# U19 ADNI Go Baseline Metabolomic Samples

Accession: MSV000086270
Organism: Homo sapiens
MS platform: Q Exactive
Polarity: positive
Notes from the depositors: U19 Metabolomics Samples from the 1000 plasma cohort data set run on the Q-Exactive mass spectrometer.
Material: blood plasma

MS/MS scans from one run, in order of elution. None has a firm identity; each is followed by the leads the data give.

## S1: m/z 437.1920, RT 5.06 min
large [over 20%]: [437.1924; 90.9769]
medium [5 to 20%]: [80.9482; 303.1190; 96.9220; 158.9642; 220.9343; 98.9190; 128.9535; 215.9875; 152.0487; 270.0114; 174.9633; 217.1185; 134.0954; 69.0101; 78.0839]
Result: Tentative composition C24H30NaO6+. This scan alone may not settle the call.

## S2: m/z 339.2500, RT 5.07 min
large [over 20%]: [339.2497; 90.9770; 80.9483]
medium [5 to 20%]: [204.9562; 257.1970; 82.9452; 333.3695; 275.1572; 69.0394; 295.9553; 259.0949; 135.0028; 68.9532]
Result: Ion formula C18H36NaO4+; adduct and structure open. This scan alone may not settle the call.

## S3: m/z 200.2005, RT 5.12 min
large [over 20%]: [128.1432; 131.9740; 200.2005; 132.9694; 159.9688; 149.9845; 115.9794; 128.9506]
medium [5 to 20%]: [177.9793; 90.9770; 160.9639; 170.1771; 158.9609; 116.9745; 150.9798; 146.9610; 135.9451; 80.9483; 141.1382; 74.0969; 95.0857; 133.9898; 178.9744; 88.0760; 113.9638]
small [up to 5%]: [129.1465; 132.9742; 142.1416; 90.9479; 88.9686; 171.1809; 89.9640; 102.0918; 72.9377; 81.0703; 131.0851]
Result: Ion formula C12H26NO+; adduct and structure open. This scan alone may not settle the call. Much of the strong signal is not assigned to this ion.

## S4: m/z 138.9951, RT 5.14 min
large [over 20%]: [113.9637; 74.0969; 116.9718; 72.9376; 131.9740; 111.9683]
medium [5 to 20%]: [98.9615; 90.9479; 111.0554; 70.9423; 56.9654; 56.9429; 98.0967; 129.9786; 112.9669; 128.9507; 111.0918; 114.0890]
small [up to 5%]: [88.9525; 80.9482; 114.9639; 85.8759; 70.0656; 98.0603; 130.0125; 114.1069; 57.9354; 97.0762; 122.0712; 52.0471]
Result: Likely inorganic or metal-containing ion.

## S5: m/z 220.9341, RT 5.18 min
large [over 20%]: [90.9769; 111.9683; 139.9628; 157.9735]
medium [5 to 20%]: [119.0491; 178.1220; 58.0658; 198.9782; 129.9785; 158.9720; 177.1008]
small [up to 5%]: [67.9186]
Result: Likely inorganic or metal-containing ion.

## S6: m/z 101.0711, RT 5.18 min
large [over 20%]: [59.0610 [C2H7N2+]; 60.0450 [C2H6NO+]]
medium [5 to 20%]: [74.0969; 56.9654; 61.0403; 101.0711 [precursor]; 79.0182]
small [up to 5%]: [58.0657; 88.0235; 72.0813; 74.0605; 61.0484; 55.0549]
Result: Tentative composition C4H9N2O+.

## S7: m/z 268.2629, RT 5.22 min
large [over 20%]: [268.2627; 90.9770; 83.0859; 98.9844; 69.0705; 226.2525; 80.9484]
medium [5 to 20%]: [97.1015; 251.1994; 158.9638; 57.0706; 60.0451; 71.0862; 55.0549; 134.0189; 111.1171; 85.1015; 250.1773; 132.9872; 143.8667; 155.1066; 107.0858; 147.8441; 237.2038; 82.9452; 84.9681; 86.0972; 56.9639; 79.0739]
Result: Tentative composition C17H34NO+.

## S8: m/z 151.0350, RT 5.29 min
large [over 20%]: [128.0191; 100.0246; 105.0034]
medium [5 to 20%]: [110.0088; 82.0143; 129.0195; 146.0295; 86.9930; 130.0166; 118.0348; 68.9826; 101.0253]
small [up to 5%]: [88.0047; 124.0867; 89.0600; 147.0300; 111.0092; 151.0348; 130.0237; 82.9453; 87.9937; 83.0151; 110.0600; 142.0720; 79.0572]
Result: Likely magnesium adduct ion: MgC5H7N2O2+.

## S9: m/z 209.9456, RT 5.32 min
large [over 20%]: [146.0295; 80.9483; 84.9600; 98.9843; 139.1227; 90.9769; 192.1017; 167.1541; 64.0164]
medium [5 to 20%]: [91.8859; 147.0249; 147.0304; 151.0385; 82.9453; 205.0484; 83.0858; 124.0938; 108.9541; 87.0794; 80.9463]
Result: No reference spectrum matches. No confident formula.

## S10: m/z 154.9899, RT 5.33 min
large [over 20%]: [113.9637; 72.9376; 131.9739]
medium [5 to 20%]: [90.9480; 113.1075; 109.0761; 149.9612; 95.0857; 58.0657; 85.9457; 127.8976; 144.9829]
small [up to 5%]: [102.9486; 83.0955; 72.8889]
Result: Likely inorganic or metal-containing ion.

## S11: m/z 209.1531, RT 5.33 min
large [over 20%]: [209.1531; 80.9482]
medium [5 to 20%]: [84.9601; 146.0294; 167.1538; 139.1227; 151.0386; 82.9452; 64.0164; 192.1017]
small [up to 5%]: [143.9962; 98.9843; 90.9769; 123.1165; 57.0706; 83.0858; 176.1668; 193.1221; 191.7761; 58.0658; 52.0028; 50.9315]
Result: Tentative composition C13H21O2+. This scan alone may not settle the call.

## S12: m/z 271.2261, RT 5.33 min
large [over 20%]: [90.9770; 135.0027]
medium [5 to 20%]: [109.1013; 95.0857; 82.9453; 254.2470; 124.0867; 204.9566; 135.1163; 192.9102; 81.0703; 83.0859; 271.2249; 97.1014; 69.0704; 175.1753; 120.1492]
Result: Tentative composition C16H31O3+. This scan alone may not settle the call. Much of the strong signal is not assigned to this ion.

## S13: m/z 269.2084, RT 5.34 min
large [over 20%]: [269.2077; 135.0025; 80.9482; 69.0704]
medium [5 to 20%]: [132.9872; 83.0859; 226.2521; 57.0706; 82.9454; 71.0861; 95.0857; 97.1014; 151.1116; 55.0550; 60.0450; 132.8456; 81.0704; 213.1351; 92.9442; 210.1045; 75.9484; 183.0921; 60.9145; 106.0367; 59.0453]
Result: Ion formula C14H30NaO3+; adduct and structure open. This ion alone may not settle the call.

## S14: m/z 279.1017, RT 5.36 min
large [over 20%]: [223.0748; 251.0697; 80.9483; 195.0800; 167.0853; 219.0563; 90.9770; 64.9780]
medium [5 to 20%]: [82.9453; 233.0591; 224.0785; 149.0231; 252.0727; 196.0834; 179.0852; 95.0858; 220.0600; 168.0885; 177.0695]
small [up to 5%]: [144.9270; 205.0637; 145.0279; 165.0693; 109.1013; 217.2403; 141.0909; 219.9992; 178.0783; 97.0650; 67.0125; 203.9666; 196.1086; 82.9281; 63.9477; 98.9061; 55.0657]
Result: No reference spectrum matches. No confident formula. Neutral losses: C2H4 to 251.0697, C2H6O to 233.0591. Low-mass fragments fit 95.0858 C7H11+.

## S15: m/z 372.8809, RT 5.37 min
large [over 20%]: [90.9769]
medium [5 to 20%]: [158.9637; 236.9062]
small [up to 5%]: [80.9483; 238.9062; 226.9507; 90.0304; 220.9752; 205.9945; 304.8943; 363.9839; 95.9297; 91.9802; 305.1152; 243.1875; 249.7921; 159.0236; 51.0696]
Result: Likely inorganic or metal-containing ion.

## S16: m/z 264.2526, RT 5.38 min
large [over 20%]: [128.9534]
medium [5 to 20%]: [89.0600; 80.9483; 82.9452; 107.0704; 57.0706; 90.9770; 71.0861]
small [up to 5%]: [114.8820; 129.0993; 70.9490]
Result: Ion formula C14H34NO3+; adduct and structure open. This scan alone may not settle the call. Much of the strong signal is not assigned to this ion.
